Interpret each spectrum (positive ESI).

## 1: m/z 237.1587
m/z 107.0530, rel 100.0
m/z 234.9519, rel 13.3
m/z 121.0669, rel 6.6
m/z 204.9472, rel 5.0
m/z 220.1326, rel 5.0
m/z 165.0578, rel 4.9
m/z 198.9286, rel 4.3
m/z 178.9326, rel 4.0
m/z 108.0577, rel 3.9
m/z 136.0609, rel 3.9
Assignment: Best ion formula, uncertain: C13H21N2O2+. Much of the strong signal is not assigned to this ion. Retention time: 104 s.

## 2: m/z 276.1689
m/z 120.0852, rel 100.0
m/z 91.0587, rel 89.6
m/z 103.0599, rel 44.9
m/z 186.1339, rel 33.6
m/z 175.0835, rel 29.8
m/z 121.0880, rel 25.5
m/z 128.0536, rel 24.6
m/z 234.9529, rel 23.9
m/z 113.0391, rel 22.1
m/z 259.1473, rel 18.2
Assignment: Ion C15H22N3O2+, likely [M+H]+ of C15H21N3O2; structure open. Much of the strong signal is not assigned to this ion. Retention time: 113 s.

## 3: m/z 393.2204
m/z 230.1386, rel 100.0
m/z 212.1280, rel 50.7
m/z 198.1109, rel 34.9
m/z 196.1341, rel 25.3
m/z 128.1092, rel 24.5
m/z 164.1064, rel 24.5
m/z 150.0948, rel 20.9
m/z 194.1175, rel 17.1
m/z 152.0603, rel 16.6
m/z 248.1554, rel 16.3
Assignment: No confident match or formula. Retention time: 122 s.

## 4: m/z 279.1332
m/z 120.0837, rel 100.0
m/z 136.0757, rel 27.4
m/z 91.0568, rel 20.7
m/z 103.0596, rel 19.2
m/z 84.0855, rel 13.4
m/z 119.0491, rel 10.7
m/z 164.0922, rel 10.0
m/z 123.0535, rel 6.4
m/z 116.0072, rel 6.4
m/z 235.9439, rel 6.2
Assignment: Ion formula C14H19N2O4+; adduct and structure open. A better scan would help confirm this. Much of the strong signal is not assigned to this ion. Retention time: 131 s.

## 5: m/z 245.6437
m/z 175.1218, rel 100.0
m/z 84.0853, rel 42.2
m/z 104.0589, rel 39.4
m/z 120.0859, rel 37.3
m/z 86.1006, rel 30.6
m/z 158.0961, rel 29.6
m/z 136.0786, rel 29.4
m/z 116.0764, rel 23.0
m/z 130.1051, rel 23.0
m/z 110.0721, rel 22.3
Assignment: No annotation. Retention time: 137 s.

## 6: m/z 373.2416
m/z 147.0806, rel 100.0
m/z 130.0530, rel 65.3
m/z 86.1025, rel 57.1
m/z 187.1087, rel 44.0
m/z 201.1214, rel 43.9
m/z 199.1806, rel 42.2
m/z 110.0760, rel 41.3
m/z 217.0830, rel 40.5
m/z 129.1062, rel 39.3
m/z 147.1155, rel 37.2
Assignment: No annotation. Retention time: 147 s.

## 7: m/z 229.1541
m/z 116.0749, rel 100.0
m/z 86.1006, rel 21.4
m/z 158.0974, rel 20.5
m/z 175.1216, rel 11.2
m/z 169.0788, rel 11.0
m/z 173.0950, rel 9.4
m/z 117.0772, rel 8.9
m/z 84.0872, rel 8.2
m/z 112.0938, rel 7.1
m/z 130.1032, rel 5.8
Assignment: Best ion formula, uncertain: C11H21N2O3+. Much of the strong signal is not assigned to this ion. Retention time: 148 s.

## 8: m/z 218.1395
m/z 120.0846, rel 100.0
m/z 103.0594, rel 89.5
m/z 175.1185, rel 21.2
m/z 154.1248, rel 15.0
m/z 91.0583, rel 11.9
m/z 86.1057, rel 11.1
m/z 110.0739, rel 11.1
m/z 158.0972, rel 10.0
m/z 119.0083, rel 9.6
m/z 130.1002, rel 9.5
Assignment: Neutral losses: CH2O2 + H2O to 154.1248. Retention time: 154 s.

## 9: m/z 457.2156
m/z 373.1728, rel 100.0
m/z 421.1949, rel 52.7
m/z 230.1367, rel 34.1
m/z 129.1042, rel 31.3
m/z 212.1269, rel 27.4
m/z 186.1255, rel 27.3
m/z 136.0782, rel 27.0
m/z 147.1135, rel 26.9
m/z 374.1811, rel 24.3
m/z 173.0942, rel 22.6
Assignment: Best ion formula, uncertain: C21H33N2O9+. This spectrum alone may not be enough to confirm it. Retention time: 155 s.

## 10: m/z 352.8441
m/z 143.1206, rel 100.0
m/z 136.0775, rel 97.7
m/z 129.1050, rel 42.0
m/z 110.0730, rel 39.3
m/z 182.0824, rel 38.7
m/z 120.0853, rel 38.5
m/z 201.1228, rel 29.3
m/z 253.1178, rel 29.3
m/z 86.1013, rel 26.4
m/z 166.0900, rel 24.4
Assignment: Unassigned. Retention time: 160 s.

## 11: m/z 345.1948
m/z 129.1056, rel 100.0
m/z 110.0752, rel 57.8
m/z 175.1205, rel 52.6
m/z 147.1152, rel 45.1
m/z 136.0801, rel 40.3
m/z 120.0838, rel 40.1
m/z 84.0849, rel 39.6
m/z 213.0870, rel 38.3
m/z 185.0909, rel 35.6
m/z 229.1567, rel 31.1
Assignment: Unknown. Retention time: 162 s.

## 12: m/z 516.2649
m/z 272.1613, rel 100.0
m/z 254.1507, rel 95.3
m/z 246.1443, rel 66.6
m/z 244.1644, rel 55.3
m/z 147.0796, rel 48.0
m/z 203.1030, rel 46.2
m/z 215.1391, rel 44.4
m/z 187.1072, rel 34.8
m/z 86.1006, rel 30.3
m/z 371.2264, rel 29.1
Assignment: No confident match or formula. Retention time: 165 s.

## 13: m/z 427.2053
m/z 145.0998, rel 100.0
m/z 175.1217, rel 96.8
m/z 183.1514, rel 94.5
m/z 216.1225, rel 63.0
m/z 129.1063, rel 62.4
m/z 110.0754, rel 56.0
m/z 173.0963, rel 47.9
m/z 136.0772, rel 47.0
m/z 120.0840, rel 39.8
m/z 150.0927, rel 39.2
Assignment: Not annotated. Retention time: 172 s.

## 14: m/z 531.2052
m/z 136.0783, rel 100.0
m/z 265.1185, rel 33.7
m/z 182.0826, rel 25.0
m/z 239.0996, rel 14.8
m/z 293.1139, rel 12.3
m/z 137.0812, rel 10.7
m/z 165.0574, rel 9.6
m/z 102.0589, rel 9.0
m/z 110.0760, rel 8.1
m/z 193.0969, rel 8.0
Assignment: Ion C25H31N4O9+, likely [M+H]+ of C25H30N4O9; structure open. Much of the strong signal is not assigned to this ion. Retention time: 173 s.

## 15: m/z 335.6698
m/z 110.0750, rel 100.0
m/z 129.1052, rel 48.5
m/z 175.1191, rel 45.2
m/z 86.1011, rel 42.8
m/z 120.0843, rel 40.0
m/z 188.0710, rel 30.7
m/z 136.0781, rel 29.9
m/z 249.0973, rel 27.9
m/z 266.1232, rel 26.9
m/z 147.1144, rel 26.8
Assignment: Unknown. Retention time: 177 s.

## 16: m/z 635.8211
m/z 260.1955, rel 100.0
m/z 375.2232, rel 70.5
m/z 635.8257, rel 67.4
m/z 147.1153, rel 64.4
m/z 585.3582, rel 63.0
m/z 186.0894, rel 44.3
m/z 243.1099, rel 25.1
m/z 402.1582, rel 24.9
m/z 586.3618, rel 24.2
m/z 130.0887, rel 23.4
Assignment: No confident match or formula. Retention time: 185 s.

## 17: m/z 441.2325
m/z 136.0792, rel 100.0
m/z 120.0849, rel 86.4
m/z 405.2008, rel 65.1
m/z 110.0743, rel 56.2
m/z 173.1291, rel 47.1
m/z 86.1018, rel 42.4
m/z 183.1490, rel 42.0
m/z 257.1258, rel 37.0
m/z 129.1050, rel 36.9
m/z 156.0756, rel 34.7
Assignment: No annotation. Retention time: 203 s.

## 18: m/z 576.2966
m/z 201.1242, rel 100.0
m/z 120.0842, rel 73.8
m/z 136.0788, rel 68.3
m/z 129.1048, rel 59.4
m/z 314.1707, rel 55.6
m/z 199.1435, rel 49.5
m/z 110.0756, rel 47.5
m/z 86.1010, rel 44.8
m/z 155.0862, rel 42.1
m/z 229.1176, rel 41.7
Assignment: Fragments with one fitting formula: 155.0862 C12H11+. Retention time: 220 s.

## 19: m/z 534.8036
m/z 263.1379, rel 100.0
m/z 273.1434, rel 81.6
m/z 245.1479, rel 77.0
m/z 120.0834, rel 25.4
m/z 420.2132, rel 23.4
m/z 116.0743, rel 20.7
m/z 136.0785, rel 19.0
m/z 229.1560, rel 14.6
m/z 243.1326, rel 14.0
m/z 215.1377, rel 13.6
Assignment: No annotation. Retention time: 221 s.

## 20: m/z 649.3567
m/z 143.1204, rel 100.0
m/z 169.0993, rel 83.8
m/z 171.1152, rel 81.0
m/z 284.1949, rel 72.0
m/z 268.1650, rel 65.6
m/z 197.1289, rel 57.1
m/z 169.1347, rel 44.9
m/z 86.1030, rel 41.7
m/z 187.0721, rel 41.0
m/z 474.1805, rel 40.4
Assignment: Fragments with one fitting formula: 169.1347 C9H17N2O+. Retention time: 226 s.

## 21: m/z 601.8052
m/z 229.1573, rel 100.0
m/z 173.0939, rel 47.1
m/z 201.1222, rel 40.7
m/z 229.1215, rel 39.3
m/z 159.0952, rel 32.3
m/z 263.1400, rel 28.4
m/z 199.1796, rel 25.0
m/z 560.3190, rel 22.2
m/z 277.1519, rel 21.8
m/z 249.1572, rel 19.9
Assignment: No annotation. Retention time: 246 s.

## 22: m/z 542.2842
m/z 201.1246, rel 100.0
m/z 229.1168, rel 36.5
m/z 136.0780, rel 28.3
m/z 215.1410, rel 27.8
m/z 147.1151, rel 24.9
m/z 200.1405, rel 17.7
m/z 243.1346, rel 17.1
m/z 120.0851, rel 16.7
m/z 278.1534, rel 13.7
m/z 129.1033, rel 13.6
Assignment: Fragments with one fitting formula: 129.1033 C6H13N2O+. Retention time: 247 s.

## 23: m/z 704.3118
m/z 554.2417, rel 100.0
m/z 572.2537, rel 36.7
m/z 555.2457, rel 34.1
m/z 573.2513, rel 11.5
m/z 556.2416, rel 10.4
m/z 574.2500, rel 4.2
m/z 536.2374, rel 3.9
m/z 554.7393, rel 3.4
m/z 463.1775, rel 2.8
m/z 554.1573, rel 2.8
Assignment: Candidate ion formulas, none certain: C39H50N3O5S2+ (93% of fragment height). Retention time: 260 s.

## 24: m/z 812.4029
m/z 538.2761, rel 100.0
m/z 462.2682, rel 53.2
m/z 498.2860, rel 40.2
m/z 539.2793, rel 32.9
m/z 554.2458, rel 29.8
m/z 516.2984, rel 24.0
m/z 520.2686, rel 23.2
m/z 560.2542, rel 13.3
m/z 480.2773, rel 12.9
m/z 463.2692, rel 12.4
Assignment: Best ion formula, uncertain: C40H62NO16+. A better scan would help confirm this. (p = 0.73). Retention time: 281 s.
Peak assignments: 560.2542 C22H42NO15+ | 554.2458 C23H40NO14+ | 538.2761 C28H42O10+• | 520.2686 C28H40O9+• | 516.2984 C29H42NO7+ | 498.2860 C29H40NO6+ | 480.2773 C29H38NO5+ | 462.2682 C22H40NO9+

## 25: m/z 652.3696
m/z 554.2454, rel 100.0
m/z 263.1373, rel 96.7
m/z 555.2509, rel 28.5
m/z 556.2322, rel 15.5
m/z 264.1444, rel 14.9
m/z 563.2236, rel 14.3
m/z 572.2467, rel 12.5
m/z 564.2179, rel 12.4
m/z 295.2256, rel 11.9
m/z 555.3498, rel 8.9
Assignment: Unassigned. Retention time: 295 s.

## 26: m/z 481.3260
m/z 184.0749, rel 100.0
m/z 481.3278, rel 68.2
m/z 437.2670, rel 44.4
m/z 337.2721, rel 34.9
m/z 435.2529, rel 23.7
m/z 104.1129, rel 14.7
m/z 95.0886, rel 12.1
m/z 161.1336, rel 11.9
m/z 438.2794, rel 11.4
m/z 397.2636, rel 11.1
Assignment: Fragments with one fitting formula: 161.1336 C12H17+. Retention time: 375 s.

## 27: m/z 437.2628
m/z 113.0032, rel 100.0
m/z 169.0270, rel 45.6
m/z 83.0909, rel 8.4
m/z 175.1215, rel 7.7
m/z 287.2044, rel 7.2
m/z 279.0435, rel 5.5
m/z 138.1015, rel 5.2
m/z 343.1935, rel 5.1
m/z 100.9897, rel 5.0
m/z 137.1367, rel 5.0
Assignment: Best ion formula, uncertain: C26H38NaO4+. This ion alone may not settle the call. Much of the strong signal is not assigned to this ion. Retention time: 495 s.

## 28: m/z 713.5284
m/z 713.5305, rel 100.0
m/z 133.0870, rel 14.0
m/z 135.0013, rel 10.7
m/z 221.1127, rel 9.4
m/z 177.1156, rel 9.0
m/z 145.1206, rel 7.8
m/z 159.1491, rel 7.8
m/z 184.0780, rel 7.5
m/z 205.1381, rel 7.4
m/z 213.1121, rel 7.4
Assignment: Best ion formula, uncertain: C42H74NaO7+. This ion alone may not settle the call. Retention time: 570 s.

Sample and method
Source: Mus musculus
Mass spectrometer: maXis 4G
Study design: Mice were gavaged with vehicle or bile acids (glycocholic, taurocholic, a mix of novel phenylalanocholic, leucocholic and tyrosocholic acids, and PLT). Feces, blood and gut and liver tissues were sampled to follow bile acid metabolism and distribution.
Preparation in this study: Samples extracted with methanol-water (7:3) with sulfadimethoxine internal standard; reverse phase C18 LC-MS on a maXis qTOF, positive electrospray.
This injection: extract: methanol-water (7:3); material: caecum; treatment: PLT bile acid gavage
Project: Bile acids gavage experiment
Tags: bile acids, mice
